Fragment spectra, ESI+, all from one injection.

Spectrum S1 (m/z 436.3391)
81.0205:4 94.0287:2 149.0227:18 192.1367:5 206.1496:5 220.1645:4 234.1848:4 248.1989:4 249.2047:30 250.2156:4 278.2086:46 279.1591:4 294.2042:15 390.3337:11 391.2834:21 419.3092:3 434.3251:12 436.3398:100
Ion formula probably C26H46NO4+. This scan alone may not settle the call. RT 3.8 min.

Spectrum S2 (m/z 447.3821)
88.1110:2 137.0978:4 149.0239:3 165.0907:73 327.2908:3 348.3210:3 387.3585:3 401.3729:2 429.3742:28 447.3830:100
[M+H]+ of C29H50O3; a weak lead is Tocopherylquinone, CC1=C(C)C(=O)C(CCC(C)(O)CCCC(C)CCCC(C)CCCC(C)C)=C(C)C1=O or something close to it. Likely class: Prenol lipids. Estimated probability 0.54. RT 3.8 min.
Annotated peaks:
- 447.3830: C29H51O3+ precursor
- 429.3742: C29H49O2+ loss of H2O
- 165.0907: C10H13O2+
Possible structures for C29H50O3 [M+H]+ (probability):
- Tocopherylquinone, CC1=C(C)C(=O)C(CCC(C)(O)CCCC(C)CCCC(C)CCCC(C)C)=C(C)C1=O 54%
- 13-hydroxy-alpha-tocopherol, Cc1c(C)c2c(c(C)c1O)CCC(C)(CCCC(C)CCCC(C)CCCC(C)CO)O2 5%
- CC1=C(C)C2(O)OC(C)(CCCC(C)CCCC(C)CCCC(C)C)CCC2=C(C)C1=O 3%
- Cc1c(C)c2c(c(C)c1O)CCC(C)(CCCC(C)CCCC(C)CCCC(C)(C)O)O2 3%
- CC1=C(C)C2=C(CCC(C)(CCCC(C)CCCC(C)CCCC(C)C)O2)C(C)(O)C1=O 3%
- something else 32%

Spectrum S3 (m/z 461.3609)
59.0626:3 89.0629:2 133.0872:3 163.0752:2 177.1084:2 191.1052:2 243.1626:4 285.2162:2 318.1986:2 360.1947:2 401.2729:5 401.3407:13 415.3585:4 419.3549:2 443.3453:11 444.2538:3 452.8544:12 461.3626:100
Ion formula probably C29H49O4+. RT 3.9 min.

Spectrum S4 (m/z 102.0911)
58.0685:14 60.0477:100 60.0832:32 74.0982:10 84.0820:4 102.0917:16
Ion formula probably C5H12NO+. RT 3.9 min.

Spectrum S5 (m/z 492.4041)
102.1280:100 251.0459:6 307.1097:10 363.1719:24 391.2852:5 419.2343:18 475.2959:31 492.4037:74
Ion formula probably C30H54NO4+. This spectrum alone may not be enough to confirm it. Estimated probability 0.58. RT 4.0 min.
Annotated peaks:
- 492.4037: C30H54NO4+ precursor
- 391.2852: C24H39O4+ loss of C6H15N

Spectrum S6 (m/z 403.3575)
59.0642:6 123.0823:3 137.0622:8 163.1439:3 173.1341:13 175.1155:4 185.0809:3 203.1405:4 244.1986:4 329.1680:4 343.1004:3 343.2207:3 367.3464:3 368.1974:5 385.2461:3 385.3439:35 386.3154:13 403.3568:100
Ion formula probably C27H47O2+. RT 4.0 min.

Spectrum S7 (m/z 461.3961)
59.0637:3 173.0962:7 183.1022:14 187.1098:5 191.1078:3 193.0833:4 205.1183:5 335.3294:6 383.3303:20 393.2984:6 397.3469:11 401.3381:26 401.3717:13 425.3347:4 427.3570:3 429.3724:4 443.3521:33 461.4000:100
Not annotated. RT 4.1 min.

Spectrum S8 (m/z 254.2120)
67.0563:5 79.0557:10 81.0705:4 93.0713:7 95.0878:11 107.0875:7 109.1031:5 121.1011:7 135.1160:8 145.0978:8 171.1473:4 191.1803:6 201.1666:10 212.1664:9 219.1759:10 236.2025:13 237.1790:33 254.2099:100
Ion formula probably C15H28NO2+. RT 4.1 min.

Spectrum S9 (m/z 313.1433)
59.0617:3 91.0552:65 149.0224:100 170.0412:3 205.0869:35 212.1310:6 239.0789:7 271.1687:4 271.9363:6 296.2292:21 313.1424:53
Ion formula probably C19H21O4+. This spectrum alone may not be enough to confirm it. Estimated probability 0.65. RT 4.1 min.
Annotated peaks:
- 313.1424: C19H21O4+ precursor
- 205.0869: C12H13O3+ loss of C7H8O
- 149.0224: C8H5O3+ loss of C11H16O
- 91.0552: C7H7+
Possible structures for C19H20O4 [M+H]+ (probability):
- Benzyl butyl phthalate, CCCCOC(=O)c1ccccc1C(=O)OCc1ccccc1 48%
- something else 52%

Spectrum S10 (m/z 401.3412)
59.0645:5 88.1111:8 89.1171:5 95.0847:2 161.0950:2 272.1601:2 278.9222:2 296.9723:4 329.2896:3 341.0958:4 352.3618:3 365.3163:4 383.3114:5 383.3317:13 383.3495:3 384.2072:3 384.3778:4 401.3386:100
Losses from the precursor: H2O to 383.3317. Low-mass fragments fit 95.0847 C7H11+. RT 4.2 min.

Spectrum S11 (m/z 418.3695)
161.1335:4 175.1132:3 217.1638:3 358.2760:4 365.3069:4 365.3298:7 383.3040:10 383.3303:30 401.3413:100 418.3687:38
Tentative formulas, best first: C27H48NO2+ (score 0.66, explains 45%). If C27H48NO2+: assigned ions: 401.3413 C27H45O2+, 383.3303 C27H43O+. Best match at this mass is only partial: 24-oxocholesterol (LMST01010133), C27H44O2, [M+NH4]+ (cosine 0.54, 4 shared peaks). RT 4.2 min.

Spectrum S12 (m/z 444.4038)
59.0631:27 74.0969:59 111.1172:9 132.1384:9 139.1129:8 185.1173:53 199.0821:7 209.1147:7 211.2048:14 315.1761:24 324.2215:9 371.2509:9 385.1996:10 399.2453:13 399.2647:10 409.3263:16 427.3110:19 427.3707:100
Ion formula probably C26H54NO4+. This scan alone may not settle the call. RT 4.2 min.

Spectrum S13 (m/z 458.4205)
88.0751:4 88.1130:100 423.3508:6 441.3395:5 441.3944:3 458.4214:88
Low-mass fragments fit 88.1130 C5H14N+. Tentative formulas, best first: C27H56NO4+ (score 0.90, explains 51%). RT 4.2 min.

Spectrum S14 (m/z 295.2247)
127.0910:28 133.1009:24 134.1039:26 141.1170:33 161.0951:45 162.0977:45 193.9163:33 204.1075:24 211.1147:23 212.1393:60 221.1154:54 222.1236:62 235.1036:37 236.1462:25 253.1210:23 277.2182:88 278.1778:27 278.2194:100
Ion formula probably C18H31O3+. This scan alone may not settle the call. RT 4.2 min.

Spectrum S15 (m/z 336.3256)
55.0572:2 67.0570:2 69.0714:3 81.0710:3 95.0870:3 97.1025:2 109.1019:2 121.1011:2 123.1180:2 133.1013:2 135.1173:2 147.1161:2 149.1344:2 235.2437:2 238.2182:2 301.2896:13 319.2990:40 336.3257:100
The ion is C22H42NO+. This scan alone may not settle the call. Estimated probability 0.98. RT 4.2 min.
Annotated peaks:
- 336.3257: C22H42NO+ precursor
- 319.2990: C22H39O+ loss of NH3
- 301.2896: C22H37+ loss of H2O + NH3
- 147.1161: C11H15+ loss of C11H27NO
- 135.1173: C10H15+
- 133.1013: C10H13+
- 121.1011: C9H13+
- 109.1019: C8H13+

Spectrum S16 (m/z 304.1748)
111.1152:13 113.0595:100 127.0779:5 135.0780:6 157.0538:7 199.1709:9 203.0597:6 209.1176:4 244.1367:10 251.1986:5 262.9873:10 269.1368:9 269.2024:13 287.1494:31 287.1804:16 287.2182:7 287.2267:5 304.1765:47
Ion formula probably C14H26NO6+. Estimated probability 0.80. RT 4.3 min.
Annotated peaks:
- 304.1765: C14H26NO6+ precursor
- 287.1494: C14H23O6+ loss of NH3
- 269.1368: C14H21O5+ loss of H2O + NH3
- 209.1176: C12H17O3+ loss of C2H9NO3
- 113.0595: C6H9O2+ loss of C8H17NO4
Possible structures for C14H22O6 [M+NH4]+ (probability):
- C=C(C)C(=O)OCCOCCOCCOC(=O)C(=C)C 44%
- something else 56%

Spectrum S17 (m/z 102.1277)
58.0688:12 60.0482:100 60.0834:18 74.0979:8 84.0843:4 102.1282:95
Ion formula probably C6H16N+. RT 4.3 min.

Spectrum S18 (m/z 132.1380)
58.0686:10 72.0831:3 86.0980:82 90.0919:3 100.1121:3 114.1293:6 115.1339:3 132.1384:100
Ion formula probably C7H18NO+. This spectrum alone may not be enough to confirm it. RT 4.3 min.

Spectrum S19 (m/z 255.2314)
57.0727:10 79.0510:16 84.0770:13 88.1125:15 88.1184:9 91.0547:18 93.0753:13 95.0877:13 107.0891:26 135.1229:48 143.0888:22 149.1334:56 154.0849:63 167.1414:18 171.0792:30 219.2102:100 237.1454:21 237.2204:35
C16H31O2+; most likely C16H30O2 as [M+H]+. No structure assigned. RT 4.3 min.

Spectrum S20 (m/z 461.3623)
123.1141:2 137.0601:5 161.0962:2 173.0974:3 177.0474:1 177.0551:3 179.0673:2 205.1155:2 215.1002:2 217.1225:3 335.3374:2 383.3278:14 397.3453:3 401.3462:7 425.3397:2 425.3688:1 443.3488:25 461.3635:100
Ion formula probably C29H49O4+. RT 4.3 min.

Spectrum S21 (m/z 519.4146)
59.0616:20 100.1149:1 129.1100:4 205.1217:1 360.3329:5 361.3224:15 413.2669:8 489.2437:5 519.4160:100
Ion formula probably C31H55N2O4+. This ion alone may not settle the call. RT 4.3 min.

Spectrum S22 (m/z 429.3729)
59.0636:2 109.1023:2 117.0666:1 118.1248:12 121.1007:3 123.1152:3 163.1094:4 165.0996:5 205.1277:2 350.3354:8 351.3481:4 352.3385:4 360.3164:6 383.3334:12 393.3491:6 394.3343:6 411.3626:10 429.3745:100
Losses from the precursor: H2O to 411.3626, H2O + NH3 to 394.3343. Low-mass fragments fit 121.1007 C9H13+. RT 4.4 min.

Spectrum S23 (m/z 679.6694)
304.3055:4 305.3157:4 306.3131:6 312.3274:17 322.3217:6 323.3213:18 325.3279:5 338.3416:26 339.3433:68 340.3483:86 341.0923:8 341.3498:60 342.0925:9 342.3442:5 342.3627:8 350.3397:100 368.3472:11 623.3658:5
Ion formula probably C43H87N2O3+. This scan alone may not settle the call. RT 4.4 min.

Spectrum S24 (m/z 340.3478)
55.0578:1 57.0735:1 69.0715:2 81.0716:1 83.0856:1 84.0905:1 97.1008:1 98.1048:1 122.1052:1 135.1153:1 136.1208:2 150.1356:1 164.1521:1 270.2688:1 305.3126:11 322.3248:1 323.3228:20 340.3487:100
Ion formula probably C22H44NO+. The selected precursor is its M+2 isotope peak. RT 4.4 min.

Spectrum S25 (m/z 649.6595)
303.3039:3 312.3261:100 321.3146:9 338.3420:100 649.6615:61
Ion formula probably C42H85N2O2+. Estimated probability 0.62. RT 4.4 min.
Annotated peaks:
- 649.6615: C42H85N2O2+ precursor
- 338.3420: C22H44NO+
- 321.3146: C22H41O+
- 312.3261: C20H42NO+

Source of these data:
Organism or sample type: Homo sapiens
Genotype: ACADM knockdown (shACADM6)
Material: cultured cells
Strain: GSC 8-11
Study: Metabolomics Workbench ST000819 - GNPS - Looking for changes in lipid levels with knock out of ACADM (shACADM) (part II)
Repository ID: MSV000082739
